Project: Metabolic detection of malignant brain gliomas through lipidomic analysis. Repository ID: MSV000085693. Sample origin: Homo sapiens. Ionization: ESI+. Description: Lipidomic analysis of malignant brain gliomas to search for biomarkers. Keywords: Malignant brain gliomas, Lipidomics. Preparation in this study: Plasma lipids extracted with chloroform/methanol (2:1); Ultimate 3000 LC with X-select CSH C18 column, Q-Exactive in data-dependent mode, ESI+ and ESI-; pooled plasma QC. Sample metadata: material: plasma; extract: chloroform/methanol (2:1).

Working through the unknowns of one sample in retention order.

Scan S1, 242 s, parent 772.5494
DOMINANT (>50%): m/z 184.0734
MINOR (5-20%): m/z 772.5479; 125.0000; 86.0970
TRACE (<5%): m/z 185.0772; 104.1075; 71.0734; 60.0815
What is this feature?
Probably PC 34:3;O, C42H78NO9P, as [M+H]+. Confidence 0.87.
Peaks:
  772.5479: C42H79NO9P+ precursor
  125.0000: C2H6O4P+
  86.0970: C5H12N+

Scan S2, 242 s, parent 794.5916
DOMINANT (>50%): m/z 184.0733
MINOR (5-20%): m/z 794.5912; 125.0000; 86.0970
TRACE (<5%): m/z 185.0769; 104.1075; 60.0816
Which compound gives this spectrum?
A weak lead: PC O-34:1;O3, C42H84NO10P, [M+H]+. Confidence 0.67.
Peaks:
  794.5912: C42H85NO10P+ precursor
  125.0000: C2H6O4P+
  86.0970: C5H12N+

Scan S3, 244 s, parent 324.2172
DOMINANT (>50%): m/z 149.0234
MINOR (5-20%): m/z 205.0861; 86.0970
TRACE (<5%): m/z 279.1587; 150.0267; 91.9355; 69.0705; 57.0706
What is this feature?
[M+NH4]+ of C18H26O4; a weak lead is 2-O-(3-methylbutyl) 1-O-pentyl benzene-1,2-dicarboxylate, CCCCCOC(=O)c1ccccc1C(=O)OCCC(C)C or something close to it. Confidence 0.51.
Peaks:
  149.0234: C8H5O3+ (C10H25NO lost)

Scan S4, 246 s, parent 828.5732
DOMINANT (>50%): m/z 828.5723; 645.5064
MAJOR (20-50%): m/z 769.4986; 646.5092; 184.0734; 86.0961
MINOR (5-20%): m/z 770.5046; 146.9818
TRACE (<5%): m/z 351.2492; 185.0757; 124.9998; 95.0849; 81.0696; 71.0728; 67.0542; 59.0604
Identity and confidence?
A weak lead: PC 35:1;O2, C43H84NO10P, [M+Na]+. Confidence 0.58.
Peaks:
  828.5723: C43H84NNaO10P+ precursor
  769.4986: C40H75NaO10P+ (C3H9N lost)
  146.9818: C2H5NaO4P+
  86.0961: C5H12N+

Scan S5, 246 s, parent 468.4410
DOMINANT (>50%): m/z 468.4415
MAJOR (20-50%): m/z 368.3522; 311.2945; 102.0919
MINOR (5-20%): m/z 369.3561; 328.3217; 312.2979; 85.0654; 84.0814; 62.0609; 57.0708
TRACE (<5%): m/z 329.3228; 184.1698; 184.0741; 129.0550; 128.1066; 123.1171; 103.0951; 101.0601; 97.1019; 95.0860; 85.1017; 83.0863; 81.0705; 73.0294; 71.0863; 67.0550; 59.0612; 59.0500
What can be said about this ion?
[M+H]+ of C29H57NO3; probably CCCCCCCCCCCCCCCCCC(=O)OCCN1C(C)(C)CC(O)CC1(C)C or a near isomer. Class: Fatty Acyls. Confidence 0.71.
Ranked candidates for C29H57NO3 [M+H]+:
  0.71 CCCCCCCCCCCCCCCCCC(=O)OCCN1C(C)(C)CC(O)CC1(C)C
  0.29 none of these
Peaks:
  468.4415: C29H58NO3+ precursor
  368.3522: C23H46NO2+ (C6H12O lost)
  328.3217: C20H42NO2+ (C9H16O lost)
  311.2945: C20H39O2+ (C9H19NO lost)
  123.1171: C9H15+
  102.0919: C5H12NO+
  95.0860: C7H11+
  85.1017: C6H13+
  85.0654: C5H9O+
  84.0814: C5H10N+
  83.0863: C6H11+
  81.0705: C6H9+
  71.0863: C5H11+
  67.0550: C5H7+
  62.0609: C2H8NO+
  57.0708: C4H9+

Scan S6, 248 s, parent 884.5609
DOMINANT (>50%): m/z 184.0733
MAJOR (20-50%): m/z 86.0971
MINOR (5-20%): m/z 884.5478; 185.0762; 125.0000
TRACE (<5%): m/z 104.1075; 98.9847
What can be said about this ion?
Ion formula probably C45H84NNaO12P+. This ion alone may not settle the call. Confidence 0.74.
Peaks:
  86.0971: C5H12N+

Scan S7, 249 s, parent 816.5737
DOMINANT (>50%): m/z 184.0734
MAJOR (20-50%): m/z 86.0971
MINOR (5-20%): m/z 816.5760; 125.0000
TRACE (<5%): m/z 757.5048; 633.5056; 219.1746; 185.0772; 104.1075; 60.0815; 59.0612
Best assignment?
Ion formula probably C44H83NO10P+. Confidence 0.81.
Peaks:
  816.5760: C44H83NO10P+ precursor
  125.0000: C2H6O4P+
  86.0971: C5H12N+

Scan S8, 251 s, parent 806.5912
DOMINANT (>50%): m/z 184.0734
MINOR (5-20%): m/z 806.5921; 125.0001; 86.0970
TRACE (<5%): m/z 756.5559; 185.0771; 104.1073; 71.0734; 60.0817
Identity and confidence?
A weak lead: PC 35:1;O2, C43H84NO10P, [M+H]+. Confidence 0.57.
Peaks:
  806.5921: C43H85NO10P+ precursor
  125.0001: C2H6O4P+
  86.0970: C5H12N+
